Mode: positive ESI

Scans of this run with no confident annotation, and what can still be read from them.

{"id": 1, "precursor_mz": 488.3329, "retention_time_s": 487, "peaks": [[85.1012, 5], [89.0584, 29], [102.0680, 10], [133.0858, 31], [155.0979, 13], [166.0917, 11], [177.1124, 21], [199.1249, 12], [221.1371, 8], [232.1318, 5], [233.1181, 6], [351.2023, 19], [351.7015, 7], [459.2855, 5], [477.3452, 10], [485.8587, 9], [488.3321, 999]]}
Small ions: 133.0858 C6H13O3+, 85.1012 C6H13+.

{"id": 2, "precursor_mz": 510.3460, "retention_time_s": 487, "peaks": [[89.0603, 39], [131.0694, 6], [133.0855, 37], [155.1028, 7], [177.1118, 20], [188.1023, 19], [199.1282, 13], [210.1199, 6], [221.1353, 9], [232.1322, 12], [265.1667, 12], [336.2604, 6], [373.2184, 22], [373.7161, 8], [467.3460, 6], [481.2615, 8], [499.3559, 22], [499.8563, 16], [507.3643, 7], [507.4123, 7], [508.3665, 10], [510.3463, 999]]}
Best ion formula, uncertain: C25H54NO5P2+. A better scan would help confirm this.

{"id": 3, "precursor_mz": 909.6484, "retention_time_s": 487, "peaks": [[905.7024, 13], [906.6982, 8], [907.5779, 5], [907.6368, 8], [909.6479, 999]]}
Best ion formula, uncertain: C46H94NaO15+. This ion alone may not settle the call.

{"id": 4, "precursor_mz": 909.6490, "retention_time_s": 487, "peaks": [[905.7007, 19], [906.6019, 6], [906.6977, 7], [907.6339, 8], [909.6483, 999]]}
Best ion formula, uncertain: C46H94NaO15+. This ion alone may not settle the call.

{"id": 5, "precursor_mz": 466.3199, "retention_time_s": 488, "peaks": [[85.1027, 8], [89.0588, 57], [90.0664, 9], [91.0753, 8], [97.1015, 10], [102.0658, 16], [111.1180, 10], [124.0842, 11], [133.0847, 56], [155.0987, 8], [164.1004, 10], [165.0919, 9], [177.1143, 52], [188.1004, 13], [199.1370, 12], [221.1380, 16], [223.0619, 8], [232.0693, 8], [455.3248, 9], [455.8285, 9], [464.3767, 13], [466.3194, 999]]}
Small ions: 102.0658 C3H8N3O+, 97.1015 C7H13+, 91.0753 C4H11O2+, 89.0588 C4H9O2+.

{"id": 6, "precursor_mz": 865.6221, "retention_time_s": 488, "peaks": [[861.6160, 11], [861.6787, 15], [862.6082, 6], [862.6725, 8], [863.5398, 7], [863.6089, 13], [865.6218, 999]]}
Best ion formula, uncertain: C44H90NaO14+. This ion alone may not settle the call.

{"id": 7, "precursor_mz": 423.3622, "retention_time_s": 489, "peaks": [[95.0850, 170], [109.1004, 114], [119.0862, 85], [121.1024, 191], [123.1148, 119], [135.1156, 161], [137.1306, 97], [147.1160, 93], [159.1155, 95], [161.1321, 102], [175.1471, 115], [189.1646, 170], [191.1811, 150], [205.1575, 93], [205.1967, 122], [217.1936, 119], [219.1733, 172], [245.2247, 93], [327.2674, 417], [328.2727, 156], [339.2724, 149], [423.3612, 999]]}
C30H47O+; most likely C30H46O as [M+H]+. No structure assigned. (p = 0.83).
Peak formulas, by exact mass: 423.3612 C30H47O+ precursor | 327.2674 C23H35O+ (C7H12 lost) | 245.2247 C18H29+ | 219.1733 C15H23O+ | 217.1936 C16H25+ | 205.1575 C14H21O+ | 175.1471 C13H19+ | 161.1321 C12H17+ | 159.1155 C12H15+ | 147.1160 C11H15+ | 135.1156 C10H15+ | 109.1004 C8H13+ | 95.0850 C7H11+

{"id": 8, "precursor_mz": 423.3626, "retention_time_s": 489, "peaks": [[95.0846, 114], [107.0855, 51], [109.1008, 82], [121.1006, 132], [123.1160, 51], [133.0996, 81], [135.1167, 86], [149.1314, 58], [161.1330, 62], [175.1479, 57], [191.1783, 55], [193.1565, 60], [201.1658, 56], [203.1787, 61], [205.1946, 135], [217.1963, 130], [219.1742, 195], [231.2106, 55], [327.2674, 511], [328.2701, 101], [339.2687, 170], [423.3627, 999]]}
C30H47O+; most likely C30H46O as [M+H]+. No structure assigned. (p = 0.85).
Peak formulas, by exact mass: 423.3627 C30H47O+ precursor | 339.2687 C24H35O+ (C6H12 lost) | 327.2674 C23H35O+ (C7H12 lost) | 231.2106 C17H27+ | 219.1742 C15H23O+ | 205.1946 C15H25+ | 203.1787 C15H23+ | 191.1783 C14H23+ | 175.1479 C13H19+ | 161.1330 C12H17+ | 149.1314 C11H17+ | 135.1167 C10H15+ | 123.1160 C9H15+ | 121.1006 C9H13+ | 109.1008 C8H13+ | 107.0855 C8H11+ | 95.0846 C7H11+

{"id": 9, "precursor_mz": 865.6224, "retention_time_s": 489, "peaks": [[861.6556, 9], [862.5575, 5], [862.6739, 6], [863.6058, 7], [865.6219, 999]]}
Best ion formula, uncertain: C44H90NaO14+. This ion alone may not settle the call.

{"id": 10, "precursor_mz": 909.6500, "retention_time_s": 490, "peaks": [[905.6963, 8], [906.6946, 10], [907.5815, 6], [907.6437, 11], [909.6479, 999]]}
Best ion formula, uncertain: C46H94NaO15+. This ion alone may not settle the call.

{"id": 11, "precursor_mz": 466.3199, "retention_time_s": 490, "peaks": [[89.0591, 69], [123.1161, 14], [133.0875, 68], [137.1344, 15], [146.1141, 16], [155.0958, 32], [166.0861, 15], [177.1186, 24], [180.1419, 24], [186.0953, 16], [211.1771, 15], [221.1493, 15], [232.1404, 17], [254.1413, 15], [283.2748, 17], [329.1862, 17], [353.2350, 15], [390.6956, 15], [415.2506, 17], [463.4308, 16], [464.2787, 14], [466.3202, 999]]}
Small ions: 123.1161 C9H15+, 89.0591 C4H9O2+.

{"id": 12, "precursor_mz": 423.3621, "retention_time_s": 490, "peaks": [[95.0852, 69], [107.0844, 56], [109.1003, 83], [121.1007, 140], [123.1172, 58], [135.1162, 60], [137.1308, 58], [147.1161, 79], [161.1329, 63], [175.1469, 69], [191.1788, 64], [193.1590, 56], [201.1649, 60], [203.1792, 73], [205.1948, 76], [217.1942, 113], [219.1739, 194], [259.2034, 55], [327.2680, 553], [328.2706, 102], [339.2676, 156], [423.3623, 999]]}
C30H47O+; most likely C30H46O as [M+H]+. No structure assigned. (p = 0.85).
Peak formulas, by exact mass: 423.3623 C30H47O+ precursor | 339.2676 C24H35O+ (C6H12 lost) | 327.2680 C23H35O+ (C7H12 lost) | 219.1739 C15H23O+ | 217.1942 C16H25+ | 205.1948 C15H25+ | 203.1792 C15H23+ | 193.1590 C13H21O+ | 191.1788 C14H23+ | 175.1469 C13H19+ | 161.1329 C12H17+ | 147.1161 C11H15+ | 135.1162 C10H15+ | 123.1172 C9H15+ | 121.1007 C9H13+ | 109.1003 C8H13+ | 107.0844 C8H11+ | 95.0852 C7H11+

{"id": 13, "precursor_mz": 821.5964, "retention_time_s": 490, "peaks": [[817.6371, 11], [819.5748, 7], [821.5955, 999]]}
Best ion formula, uncertain: C42H86NaO13+. This ion alone may not settle the call.

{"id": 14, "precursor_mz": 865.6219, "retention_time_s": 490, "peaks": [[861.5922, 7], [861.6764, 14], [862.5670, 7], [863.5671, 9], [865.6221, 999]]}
Best ion formula, uncertain: C44H90NaO14+. This ion alone may not settle the call.

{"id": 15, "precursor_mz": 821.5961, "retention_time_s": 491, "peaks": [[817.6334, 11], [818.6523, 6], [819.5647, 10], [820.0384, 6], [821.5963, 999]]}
Best ion formula, uncertain: C42H86NaO13+. This ion alone may not settle the call.

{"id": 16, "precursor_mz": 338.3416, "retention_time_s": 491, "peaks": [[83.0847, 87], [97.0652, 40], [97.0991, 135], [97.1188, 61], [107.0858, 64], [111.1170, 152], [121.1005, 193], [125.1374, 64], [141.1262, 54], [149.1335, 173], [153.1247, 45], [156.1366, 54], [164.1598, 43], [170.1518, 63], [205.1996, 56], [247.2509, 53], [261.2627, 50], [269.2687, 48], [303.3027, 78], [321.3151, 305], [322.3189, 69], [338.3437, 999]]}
Neutral losses: NH3 to 321.3151, H2O + NH3 to 303.3027. Small ions: 121.1005 C9H13+, 111.1170 C8H15+, 107.0858 C8H11+, 97.0652 C6H9O+, 83.0847 C6H11+.

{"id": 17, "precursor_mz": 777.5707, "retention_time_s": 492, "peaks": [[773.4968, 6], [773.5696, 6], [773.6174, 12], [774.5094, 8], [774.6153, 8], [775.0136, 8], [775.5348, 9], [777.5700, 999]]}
Best ion formula, uncertain: C40H82NaO12+. This ion alone may not settle the call.

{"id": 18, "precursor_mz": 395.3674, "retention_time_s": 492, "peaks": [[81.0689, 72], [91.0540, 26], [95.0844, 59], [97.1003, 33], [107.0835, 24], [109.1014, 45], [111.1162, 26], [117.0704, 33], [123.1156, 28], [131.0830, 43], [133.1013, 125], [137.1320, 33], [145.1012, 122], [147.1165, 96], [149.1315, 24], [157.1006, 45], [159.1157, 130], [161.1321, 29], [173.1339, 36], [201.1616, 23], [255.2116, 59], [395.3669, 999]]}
Best ion formula, uncertain: C29H47+. (p = 0.88).
Chance of each structure: 0.19 Ikshusterol, CCC(CCC(C)C1CCC2C3C(O)C=C4CC(O)CCC4(C)C3CCC12C)C(C)C as [M+H-2H2O]+ | 0.04 Stigmast-4-ene-3,6-diol, CCC(CCC(C)C1CCC2C3CC(O)C4=CC(O)CCC4(C)C3CCC12C)C(C)C as [M+H-2H2O]+ | 0.04 CCC(CCC(C)C1CCC2C3C=CC4=CC=CCC4(C)C3CCC12C)C(C)C as [M+H]+ | 0.73 something else
Peak formulas, by exact mass: 395.3669 C29H47+ precursor | 161.1321 C12H17+ | 159.1157 C12H15+ | 157.1006 C12H13+ | 149.1315 C11H17+ | 147.1165 C11H15+ | 145.1012 C11H13+ | 137.1320 C10H17+ | 133.1013 C10H13+ | 123.1156 C9H15+ | 117.0704 C9H9+ | 111.1162 C8H15+ | 109.1014 C8H13+ | 97.1003 C7H13+ | 95.0844 C7H11+ | 91.0540 C7H7+ | 81.0689 C6H9+

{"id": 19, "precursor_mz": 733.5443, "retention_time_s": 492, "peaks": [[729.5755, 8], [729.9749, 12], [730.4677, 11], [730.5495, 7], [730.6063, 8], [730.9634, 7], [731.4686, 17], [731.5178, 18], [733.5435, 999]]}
Best ion formula, uncertain: C38H78NaO11+. This ion alone may not settle the call.

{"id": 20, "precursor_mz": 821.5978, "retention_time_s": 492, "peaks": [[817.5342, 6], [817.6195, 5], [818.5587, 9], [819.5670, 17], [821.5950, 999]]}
Best ion formula, uncertain: C42H86NaO13+. This ion alone may not settle the call.

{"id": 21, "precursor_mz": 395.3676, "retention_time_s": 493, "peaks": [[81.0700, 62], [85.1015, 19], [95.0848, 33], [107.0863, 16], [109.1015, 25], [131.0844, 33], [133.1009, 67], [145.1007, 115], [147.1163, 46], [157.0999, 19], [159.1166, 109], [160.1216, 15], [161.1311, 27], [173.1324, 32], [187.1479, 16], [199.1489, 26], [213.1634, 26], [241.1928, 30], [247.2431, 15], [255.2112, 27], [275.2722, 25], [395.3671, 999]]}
Best ion formula, uncertain: C29H47+. (p = 0.88).
Chance of each structure: 0.19 Ikshusterol, CCC(CCC(C)C1CCC2C3C(O)C=C4CC(O)CCC4(C)C3CCC12C)C(C)C as [M+H-2H2O]+ | 0.04 Stigmast-4-ene-3,6-diol, CCC(CCC(C)C1CCC2C3CC(O)C4=CC(O)CCC4(C)C3CCC12C)C(C)C as [M+H-2H2O]+ | 0.04 CCC(CCC(C)C1CCC2C3C=CC4=CC=CCC4(C)C3CCC12C)C(C)C as [M+H]+ | 0.73 something else
Peak formulas, by exact mass: 395.3671 C29H47+ precursor | 275.2722 C20H35+ | 255.2112 C19H27+ | 213.1634 C16H21+ | 187.1479 C14H19+ | 173.1324 C13H17+ | 161.1311 C12H17+ | 159.1166 C12H15+ | 157.0999 C12H13+ | 147.1163 C11H15+ | 145.1007 C11H13+ | 133.1009 C10H13+ | 131.0844 C10H11+ | 109.1015 C8H13+ | 95.0848 C7H11+ | 85.1015 C6H13+ | 81.0700 C6H9+

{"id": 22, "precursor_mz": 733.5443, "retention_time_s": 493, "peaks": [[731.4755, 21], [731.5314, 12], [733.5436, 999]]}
Best ion formula, uncertain: C38H78NaO11+. This ion alone may not settle the call.
